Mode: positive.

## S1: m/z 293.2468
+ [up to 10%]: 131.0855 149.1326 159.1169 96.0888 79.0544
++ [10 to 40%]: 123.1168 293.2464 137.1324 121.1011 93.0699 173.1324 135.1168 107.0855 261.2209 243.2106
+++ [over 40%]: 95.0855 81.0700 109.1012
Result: Tentatively the lipid FA 18:3 methyl ester (C19H32O2, [M+H]+). Eluted at 5.5 min.
Annotated peaks: 293.2464: C19H33O2+ precursor; 261.2209: C18H29O+ (CH4O lost); 243.2106: C18H27+ (CH6O2 lost); 159.1169: C12H15+; 149.1326: C11H17+; 137.1324: C10H17+; 135.1168: C10H15+; 131.0855: C10H11+; 123.1168: C9H15+; 121.1011: C9H13+; 109.1012: C8H13+; 107.0855: C8H11+; 95.0855: C7H11+; 93.0699: C7H9+; 81.0700: C6H9+; 79.0544: C6H7+

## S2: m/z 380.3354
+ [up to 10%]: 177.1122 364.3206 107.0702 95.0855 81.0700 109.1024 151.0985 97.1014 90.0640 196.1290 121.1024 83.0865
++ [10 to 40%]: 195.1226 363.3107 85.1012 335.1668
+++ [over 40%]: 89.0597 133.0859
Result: Likely 3,6,9,12-Tetraoxatetracosan-1-ol, CCCCCCCCCCCCOCCOCCOCCOCCO or a close isomer (C20H42O5, [M+NH4]+). Class: Organooxygen compounds. Eluted at 5.5 min.
Annotated peaks: 363.3107: C20H43O5+ (NH3 lost); 195.1226: C8H19O5+; 107.0702: C4H11O3+; 97.1014: C7H13+; 95.0855: C7H11+; 85.1012: C6H13+; 81.0700: C6H9+
Possible structures for C20H42O5 [M+NH4]+ (probability): 80% 3,6,9,12-Tetraoxatetracosan-1-ol, CCCCCCCCCCCCOCCOCCOCCOCCO; 6% 2-[2-[2-[2-(3-methylundecoxy)ethoxy]ethoxy]ethoxy]ethanol, CCCCCCCCC(C)CCOCCOCCOCCOCCO; 14% something else

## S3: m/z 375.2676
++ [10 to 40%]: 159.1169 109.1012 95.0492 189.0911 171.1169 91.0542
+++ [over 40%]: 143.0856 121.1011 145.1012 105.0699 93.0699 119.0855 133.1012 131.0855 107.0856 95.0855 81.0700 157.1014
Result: Tentative composition C27H35O+. Eluted at 5.5 min.
Annotated peaks: 171.1169: C13H15+; 159.1169: C12H15+; 157.1014: C12H13+; 145.1012: C11H13+; 143.0856: C11H11+; 133.1012: C10H13+; 131.0855: C10H11+; 121.1011: C9H13+; 119.0855: C9H11+; 109.1012: C8H13+; 107.0856: C8H11+; 105.0699: C8H9+; 95.0855: C7H11+; 95.0492: C6H7O+; 93.0699: C7H9+; 91.0542: C7H7+; 81.0700: C6H9+
Possible structures (probability): 13% 3-hydroxy-10'-apo-alpha-carotenal, CC(C=CC=O)=CC=CC=C(C)C=CC=C(C)C=CC1C(C)=CC(O)CC1(C)C as [M+H-H2O]+; 9% CC(C=CC=O)=CC=CC=C(C)C=CC=C(C)C=CC1C(C)=CC=CC1(C)C as [M+H]+ (in silico); 78% something else

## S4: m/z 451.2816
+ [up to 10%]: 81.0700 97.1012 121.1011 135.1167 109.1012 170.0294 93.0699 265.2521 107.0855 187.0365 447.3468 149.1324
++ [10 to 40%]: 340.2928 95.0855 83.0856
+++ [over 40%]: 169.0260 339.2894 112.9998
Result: [M+H]+ of C22H43O7P; a weak lead is CCCCCCCCC=CCCCCCCCC(=O)OCC(O)COP(=O)(O)OC or something close to it. Class: Glycerophospholipids. Eluted at 5.5 min.
Annotated peaks: 339.2894: C21H39O3+; 169.0260: C4H10O5P+; 135.1167: C10H15+; 121.1011: C9H13+; 112.9998: CH6O4P+; 109.1012: C8H13+; 97.1012: C7H13+; 95.0855: C7H11+; 93.0699: C7H9+; 83.0856: C6H11+; 81.0700: C6H9+
Possible structures for C22H43O7P [M+H]+ (probability): 63% CCCCCCCCC=CCCCCCCCC(=O)OCC(O)COP(=O)(O)OC; 8% CCCCCCCCC=CCCCCCCCC(=O)OC(CO)COP(=O)(O)OC; 29% something else

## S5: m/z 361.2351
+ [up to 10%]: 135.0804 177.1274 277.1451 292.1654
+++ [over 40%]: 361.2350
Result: Tentative composition C20H34NaO4+. This scan alone may not settle the call. Eluted at 5.5 min.
Annotated peaks: 361.2350: C20H34NaO4+ precursor; 177.1274: C12H17O+; 135.0804: C9H11O+

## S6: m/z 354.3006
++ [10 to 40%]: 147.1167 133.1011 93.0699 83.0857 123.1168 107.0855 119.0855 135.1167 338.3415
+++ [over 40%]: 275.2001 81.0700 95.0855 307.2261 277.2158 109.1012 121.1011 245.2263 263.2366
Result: Likely formula C21H36O3 ([M+NH4]+, ion C21H40NO3+). Eluted at 5.6 min.
Annotated peaks: 277.2158: C18H29O2+ (C3H11NO lost); 263.2366: C18H31O+ (C3H9NO2 lost); 245.2263: C18H29+; 147.1167: C11H15+; 135.1167: C10H15+; 133.1011: C10H13+; 123.1168: C9H15+; 121.1011: C9H13+; 119.0855: C9H11+; 109.1012: C8H13+; 107.0855: C8H11+; 95.0855: C7H11+; 93.0699: C7H9+; 83.0857: C6H11+; 81.0700: C6H9+

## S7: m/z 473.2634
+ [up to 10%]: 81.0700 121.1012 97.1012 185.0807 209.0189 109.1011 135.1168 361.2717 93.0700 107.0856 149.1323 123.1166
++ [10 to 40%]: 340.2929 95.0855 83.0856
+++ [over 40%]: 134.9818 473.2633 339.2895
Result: [M+Na]+ of C22H43O7P; a weak lead is CCCCCCCCC=CCCCCCCCC(=O)OCC(O)COP(=O)(O)OC or something close to it. Eluted at 5.6 min.
Annotated peaks: 473.2633: C22H43NaO7P+ precursor; 361.2717: C21H38NaO3+; 339.2895: C21H39O3+; 209.0189: C4H11NaO6P+; 185.0807: C9H13O4+; 135.1168: C10H15+; 134.9818: CH5NaO4P+; 121.1012: C9H13+; 109.1011: C8H13+; 107.0856: C8H11+; 97.1012: C7H13+; 95.0855: C7H11+; 93.0700: C7H9+; 83.0856: C6H11+; 81.0700: C6H9+
Possible structures for C22H43O7P [M+Na]+ (probability): 36% CCCCCCCCC=CCCCCCCCC(=O)OCC(O)COP(=O)(O)OC; 16% CCCCCCCCC=CCCCCCCCC(=O)OC(CO)COP(=O)(O)OC; 48% something else

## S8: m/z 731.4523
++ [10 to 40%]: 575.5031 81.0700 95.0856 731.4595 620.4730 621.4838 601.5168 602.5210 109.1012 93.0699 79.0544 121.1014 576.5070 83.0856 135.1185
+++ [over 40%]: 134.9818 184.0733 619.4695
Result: Low-mass fragments fit 121.1014 C9H13+, 109.1012 C8H13+, 95.0856 C7H11+, 93.0699 C7H9+, 83.0856 C6H11+, 81.0700 C6H9+, 79.0544 C6H7+. No confident formula. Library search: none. Eluted at 5.6 min.

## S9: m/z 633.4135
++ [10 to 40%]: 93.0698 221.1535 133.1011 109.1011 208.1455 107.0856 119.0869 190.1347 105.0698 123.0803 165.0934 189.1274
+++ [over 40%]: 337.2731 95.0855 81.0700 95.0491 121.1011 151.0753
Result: Tentative composition C31H62NaO11+. Another ion of the same compound would help confirm this. Eluted at 5.6 min.
Annotated peaks: 221.1535: C14H21O2+; 208.1455: C13H20O2+•; 190.1347: C13H18O+•; 189.1274: C13H17O+; 151.0753: C9H11O2+; 133.1011: C10H13+; 123.0803: C8H11O+; 121.1011: C9H13+; 109.1011: C8H13+; 107.0856: C8H11+; 105.0698: C8H9+; 95.0855: C7H11+; 95.0491: C6H7O+; 93.0698: C7H9+; 81.0700: C6H9+

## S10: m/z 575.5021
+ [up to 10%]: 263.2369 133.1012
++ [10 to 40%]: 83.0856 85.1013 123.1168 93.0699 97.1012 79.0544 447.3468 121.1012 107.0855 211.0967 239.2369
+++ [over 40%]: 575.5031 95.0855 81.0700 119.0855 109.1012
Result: Candidate ion formulas, none certain: C37H67O4+ (100% of fragment height). Assuming C37H67O4+: assigned ions: 447.3468 C28H47O4+, 263.2369 C18H31O+, 239.2369 C16H31O+, 211.0967 C11H15O4+, 133.1012 C10H13+, 123.1168 C9H15+, 121.1012 C9H13+, 119.0855 C9H11+, 109.1012 C8H13+, 107.0855 C8H11+, 97.1012 C7H13+, 95.0855 C7H11+, 93.0699 C7H9+, 85.1013 C6H13+, 83.0856 C6H11+, 81.0700 C6H9+, 79.0544 C6H7+. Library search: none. Eluted at 5.6 min.

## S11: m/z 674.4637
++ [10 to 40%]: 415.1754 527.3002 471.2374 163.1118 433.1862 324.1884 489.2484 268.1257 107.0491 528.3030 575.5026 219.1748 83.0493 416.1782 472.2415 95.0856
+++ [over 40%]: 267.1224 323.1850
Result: [M+NH4]+ of C39H60O8, probably CC(C)(C)c1cc(CCC(=O)OCC(CO)(CO)COC(=O)CCc2cc(C(C)(C)C)c(O)c(C(C)(C)C)c2)cc(C(C)(C)C)c1O. Class: Benzene and substituted derivatives. Eluted at 5.6 min.
Annotated peaks: 489.2484: C27H37O8+; 433.1862: C23H29O8+; 323.1850: C18H27O5+; 267.1224: C14H19O5+; 219.1748: C15H23O+; 163.1118: C11H15O+; 107.0491: C7H7O+ hydroxybenzyl; 95.0856: C7H11+; 83.0493: C5H7O+
Possible structures for C39H60O8 [M+NH4]+ (probability): 74% CC(C)(C)c1cc(CCC(=O)OCC(CO)(CO)COC(=O)CCc2cc(C(C)(C)C)c(O)c(C(C)(C)C)c2)cc(C(C)(C)C)c1O; 26% something else

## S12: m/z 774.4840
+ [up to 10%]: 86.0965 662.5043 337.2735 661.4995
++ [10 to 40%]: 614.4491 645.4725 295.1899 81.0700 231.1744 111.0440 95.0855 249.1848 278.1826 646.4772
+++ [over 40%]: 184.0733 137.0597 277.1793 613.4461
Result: Low-mass fragments fit 95.0855 C7H11+, 86.0965 C5H12N+, 81.0700 C6H9+. No confident formula. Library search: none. Eluted at 5.6 min.

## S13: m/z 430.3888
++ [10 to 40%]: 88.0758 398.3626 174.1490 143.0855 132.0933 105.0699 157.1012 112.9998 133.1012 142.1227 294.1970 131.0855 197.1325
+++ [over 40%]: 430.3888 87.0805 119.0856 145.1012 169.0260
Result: Neutral losses: CH4O to 398.3626. Candidate ion formulas, none certain: C25H52NO4+ (85% of fragment height). Assuming C25H52NO4+: peaks explained: 398.3626 C24H48NO3+, 174.1490 C9H20NO2+, 157.1012 C12H13+, 145.1012 C11H13+, 143.0855 C11H11+, 142.1227 C8H16NO+, 133.1012 C10H13+, 131.0855 C10H11+, 119.0856 C9H11+, 105.0699 C8H9+, 88.0758 C4H10NO+, 87.0805 C5H11O+. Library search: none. Eluted at 5.6 min.

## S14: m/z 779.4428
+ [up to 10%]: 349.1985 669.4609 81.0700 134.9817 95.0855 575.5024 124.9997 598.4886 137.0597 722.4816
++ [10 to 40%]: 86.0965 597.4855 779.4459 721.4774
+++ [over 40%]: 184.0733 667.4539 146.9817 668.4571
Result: Low-mass fragments fit 95.0855 C7H11+, 86.0965 C5H12N+, 81.0700 C6H9+. No confident formula. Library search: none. Eluted at 5.7 min.

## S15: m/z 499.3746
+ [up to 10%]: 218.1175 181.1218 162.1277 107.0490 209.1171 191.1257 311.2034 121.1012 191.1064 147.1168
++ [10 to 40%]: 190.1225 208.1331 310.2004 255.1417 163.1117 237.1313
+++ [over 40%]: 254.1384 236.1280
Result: Tentative composition C27H51N2O6+. Eluted at 5.7 min.
Annotated peaks: 310.2004: C17H28NO4+; 254.1384: C13H20NO4+; 236.1280: C13H18NO3+; 218.1175: C13H16NO2+; 209.1171: C12H17O3+; 208.1331: C12H18NO2+; 190.1225: C12H16NO+; 181.1218: C11H17O2+; 163.1117: C11H15O+; 162.1277: C11H16N+; 107.0490: C7H7O+

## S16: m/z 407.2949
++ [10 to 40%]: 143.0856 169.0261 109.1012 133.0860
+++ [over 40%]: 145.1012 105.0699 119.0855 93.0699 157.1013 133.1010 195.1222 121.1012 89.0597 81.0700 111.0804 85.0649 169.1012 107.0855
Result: Tentative composition C28H39O2+. This scan alone may not settle the call. Eluted at 5.7 min.
Annotated peaks: 169.1012: C13H13+; 157.1013: C12H13+; 145.1012: C11H13+; 143.0856: C11H11+; 133.1010: C10H13+; 121.1012: C9H13+; 119.0855: C9H11+; 111.0804: C7H11O+; 109.1012: C8H13+; 107.0855: C8H11+; 105.0699: C8H9+; 93.0699: C7H9+; 85.0649: C5H9O+; 81.0700: C6H9+

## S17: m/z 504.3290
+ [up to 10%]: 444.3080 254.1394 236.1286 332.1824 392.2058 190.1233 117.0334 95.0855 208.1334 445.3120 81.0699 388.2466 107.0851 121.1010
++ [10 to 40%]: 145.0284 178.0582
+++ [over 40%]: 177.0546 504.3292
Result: Tentative composition C27H47NNaO6+. This scan alone may not settle the call. Eluted at 5.7 min.
Annotated peaks: 504.3292: C27H47NNaO6+ precursor; 444.3080: C25H43NNaO4+ (C2H4O2 lost); 332.1824: C17H27NNaO4+; 254.1394: C13H20NO4+; 236.1286: C13H18NO3+; 177.0546: C10H9O3+; 145.0284: C9H5O2+

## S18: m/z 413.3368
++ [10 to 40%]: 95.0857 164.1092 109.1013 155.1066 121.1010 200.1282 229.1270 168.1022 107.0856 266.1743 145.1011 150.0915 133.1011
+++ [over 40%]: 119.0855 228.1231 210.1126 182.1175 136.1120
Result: Tentative composition C23H45N2O4+. Eluted at 5.7 min.
Annotated peaks: 228.1231: C11H18NO4+; 210.1126: C11H16NO3+; 200.1282: C10H18NO3+; 182.1175: C10H16NO2+; 168.1022: C9H14NO2+; 155.1066: C9H15O2+; 150.0915: C9H12NO+; 145.1011: C11H13+; 136.1120: C9H14N+; 133.1011: C10H13+; 121.1010: C9H13+; 119.0855: C9H11+; 109.1013: C8H13+; 107.0856: C8H11+; 95.0857: C7H11+

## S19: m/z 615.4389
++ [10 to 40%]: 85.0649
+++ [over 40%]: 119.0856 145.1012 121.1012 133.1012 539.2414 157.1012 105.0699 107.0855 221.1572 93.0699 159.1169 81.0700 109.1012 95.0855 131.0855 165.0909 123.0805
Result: Tentative composition C41H59O4+. Eluted at 5.7 min.
Annotated peaks: 165.0909: C10H13O2+; 159.1169: C12H15+; 157.1012: C12H13+; 145.1012: C11H13+; 133.1012: C10H13+; 131.0855: C10H11+; 123.0805: C8H11O+; 121.1012: C9H13+; 119.0856: C9H11+; 109.1012: C8H13+; 107.0855: C8H11+; 105.0699: C8H9+; 95.0855: C7H11+; 93.0699: C7H9+; 85.0649: C5H9O+; 81.0700: C6H9+

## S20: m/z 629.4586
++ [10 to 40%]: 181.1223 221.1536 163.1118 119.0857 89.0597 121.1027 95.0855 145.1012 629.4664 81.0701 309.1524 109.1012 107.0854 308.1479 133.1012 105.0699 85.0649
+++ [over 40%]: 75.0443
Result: Low-mass fragments fit 145.1012 C11H13+, 133.1012 C10H13+, 119.0857 C9H11+, 109.1012 C8H13+, 107.0854 C8H11+, 105.0699 C8H9+, 95.0855 C7H11+, 89.0597 C4H9O2+, 81.0701 C6H9+, 75.0443 C3H7O2+. No confident formula. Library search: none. Eluted at 5.7 min.

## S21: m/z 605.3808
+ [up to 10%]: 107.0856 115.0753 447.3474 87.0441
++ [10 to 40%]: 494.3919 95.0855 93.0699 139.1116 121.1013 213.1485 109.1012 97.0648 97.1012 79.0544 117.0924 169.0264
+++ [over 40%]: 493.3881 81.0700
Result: Low-mass fragments fit 121.1013 C9H13+, 109.1012 C8H13+, 107.0856 C8H11+, 97.1012 C7H13+, 95.0855 C7H11+, 93.0699 C7H9+, 87.0441 C4H7O2+, 81.0700 C6H9+, 79.0544 C6H7+. No confident formula. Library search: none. Eluted at 5.7 min.

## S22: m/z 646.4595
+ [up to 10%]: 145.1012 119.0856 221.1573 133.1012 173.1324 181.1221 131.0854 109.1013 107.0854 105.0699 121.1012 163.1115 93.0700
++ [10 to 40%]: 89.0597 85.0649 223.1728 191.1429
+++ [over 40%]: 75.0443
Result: Low-mass fragments fit 173.1324 C13H17+, 145.1012 C11H13+, 133.1012 C10H13+, 131.0854 C10H11+, 121.1012 C9H13+, 119.0856 C9H11+, 109.1013 C8H13+, 107.0854 C8H11+, 105.0699 C8H9+, 93.0700 C7H9+, 89.0597 C4H9O2+, 75.0443 C3H7O2+. No confident formula. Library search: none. Eluted at 5.7 min.

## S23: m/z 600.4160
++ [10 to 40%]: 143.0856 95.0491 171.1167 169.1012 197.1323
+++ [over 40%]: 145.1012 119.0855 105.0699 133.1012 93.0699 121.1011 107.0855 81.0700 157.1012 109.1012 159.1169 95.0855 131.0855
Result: Low-mass fragments fit 171.1167 C13H15+, 169.1012 C13H13+, 159.1169 C12H15+, 157.1012 C12H13+, 145.1012 C11H13+, 143.0856 C11H11+, 133.1012 C10H13+, 131.0855 C10H11+, 121.1011 C9H13+, 119.0855 C9H11+, 109.1012 C8H13+, 107.0855 C8H11+, 105.0699 C8H9+, 95.0855 C7H11+, 93.0699 C7H9+, 81.0700 C6H9+. Candidate ion formulas, none certain: C36H59NO4P+ (100% of fragment height). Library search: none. Eluted at 5.7 min.

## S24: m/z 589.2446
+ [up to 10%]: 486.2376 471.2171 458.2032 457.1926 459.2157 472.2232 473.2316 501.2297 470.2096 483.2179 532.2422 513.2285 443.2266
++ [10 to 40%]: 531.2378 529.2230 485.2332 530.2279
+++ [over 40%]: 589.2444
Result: Neutral losses: C2H4O2 to 529.2230. No confident formula. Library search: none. Eluted at 5.7 min.

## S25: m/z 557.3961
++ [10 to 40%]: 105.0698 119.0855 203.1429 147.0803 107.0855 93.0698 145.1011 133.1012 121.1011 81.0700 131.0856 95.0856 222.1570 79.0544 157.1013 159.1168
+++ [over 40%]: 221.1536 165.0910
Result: Low-mass fragments fit 159.1168 C12H15+, 157.1013 C12H13+, 145.1011 C11H13+, 133.1012 C10H13+, 131.0856 C10H11+, 121.1011 C9H13+, 119.0855 C9H11+, 107.0855 C8H11+, 105.0698 C8H9+, 95.0856 C7H11+, 93.0698 C7H9+, 81.0700 C6H9+, 79.0544 C6H7+. Candidate ion formulas, none certain: C33H53N2O5+ (100% of fragment height); C38H53O3+ (96% of fragment height). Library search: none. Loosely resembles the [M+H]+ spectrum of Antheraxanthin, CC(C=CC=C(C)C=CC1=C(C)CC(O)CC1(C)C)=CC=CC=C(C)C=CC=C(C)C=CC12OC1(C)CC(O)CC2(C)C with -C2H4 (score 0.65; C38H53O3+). Eluted at 5.7 min.

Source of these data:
Species: Zea mays
Acquired on: Q-Exactive
Preparation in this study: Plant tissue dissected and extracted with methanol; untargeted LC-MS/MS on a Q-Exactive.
Material: corn plant tissue
Treatment: untreated control
Extract: methanol
Dataset: Corn-Bacillus Interaction V
Repository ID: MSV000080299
